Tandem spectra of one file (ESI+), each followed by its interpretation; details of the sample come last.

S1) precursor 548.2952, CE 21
strong (>30%): 184.073 548.294 [C24H48NNaO9P+ (precursor)]
medium (5-30%): 74.096 [C4H12N+] 207.999 [C3H8NNaO6P+] 443.251 461.264 [C21H43NaO7P+ (loss of C3H5NO2)]
weak (<5%): 180.129 412.226 419.069 481.874
Annotation?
Tentative composition C24H48NNaO9P+. This ion alone may not settle the call. (p = 0.83) The spectrum may be mixed. Retention time: 4.8 min.

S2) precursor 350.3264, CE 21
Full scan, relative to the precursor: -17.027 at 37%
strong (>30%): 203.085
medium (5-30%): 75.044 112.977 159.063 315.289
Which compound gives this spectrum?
Losses from the precursor: H2O + NH3 to 315.289. Retention time: 4.9 min.

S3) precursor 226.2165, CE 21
strong (>30%): 154.159 [C10H20N+ (loss of C4H8O)] 226.217 [C14H28NO+ (precursor)]
medium (5-30%): 69.070 [C5H9+ (loss of C9H19NO)] 78.975 86.097 [C5H12N+ (loss of C9H16O)] 90.977 114.975 219.776
weak (<5%): 115.849 158.964
Best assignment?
Tentative composition C14H28NO+. (p = 0.51). Retention time: 4.9 min.

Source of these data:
Source: Homo sapiens; human cytomegalovirus
Mass spectrometer: Thermo Orbitrap Exploris 240
Time: 72 hours post infection
Material: cultured primary fibroblast cells
Strain: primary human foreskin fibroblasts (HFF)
Treatment: HCMV infection with phosphonoacetic acid
Method: positive mode, reversed phase C18
Dose: 100 ug/mL
Study: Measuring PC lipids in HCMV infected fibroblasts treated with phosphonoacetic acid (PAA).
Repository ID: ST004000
